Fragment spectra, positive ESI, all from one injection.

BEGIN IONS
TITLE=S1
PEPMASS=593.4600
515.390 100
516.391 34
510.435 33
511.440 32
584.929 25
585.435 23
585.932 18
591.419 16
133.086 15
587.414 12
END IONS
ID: Ion formula probably C32H65O9+. This ion alone may not settle the call. tR 497 s.

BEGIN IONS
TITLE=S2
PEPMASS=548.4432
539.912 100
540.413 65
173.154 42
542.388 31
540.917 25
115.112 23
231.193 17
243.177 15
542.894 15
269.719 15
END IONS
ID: Ion formula probably C30H60NO7+. The selected precursor is its M+2 isotope peak. tR 511 s.

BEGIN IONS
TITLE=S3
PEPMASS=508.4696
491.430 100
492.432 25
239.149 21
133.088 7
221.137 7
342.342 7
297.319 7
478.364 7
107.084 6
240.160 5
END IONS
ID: Ion formula probably C32H62NO3+. This scan alone may not settle the call. tR 517 s.

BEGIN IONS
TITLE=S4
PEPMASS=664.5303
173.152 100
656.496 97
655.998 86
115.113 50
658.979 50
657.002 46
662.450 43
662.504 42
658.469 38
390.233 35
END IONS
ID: Ion formula probably C36H74NO9+. This scan alone may not settle the call. tR 555 s.

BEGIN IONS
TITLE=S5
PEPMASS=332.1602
149.059 100 C9H9O2+ (C7H18ClNO2 lost)
105.034 20 C7H5O+
150.062 13
106.035 5
132.987 5
149.026 4
330.239 4
89.033 3
107.962 3
151.111 3
END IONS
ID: C16H27ClNO4+; most likely C16H23ClO4 as [M+NH4]+. No structure assigned. This scan alone may not settle the call. tR 579 s.
Chance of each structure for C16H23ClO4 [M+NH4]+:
17% O=C(OCCOCCOCCCCCCl)c1ccccc1 (in silico)
83% not listed

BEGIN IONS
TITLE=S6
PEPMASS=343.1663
163.075 100 C10H11O2+ (C9H12N2O2 lost)
105.033 47 C7H5O+
341.264 15
106.035 11
107.968 9
341.396 7
162.094 7
164.078 6
163.105 6 C6H15N2O3+ (C13H8O lost)
141.110 6
END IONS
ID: Ion formula probably C19H23N2O4+. This scan alone may not settle the call. tR 581 s.

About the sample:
Organism: Homo sapiens
Instrument: maXis
Material: skin swab
Project: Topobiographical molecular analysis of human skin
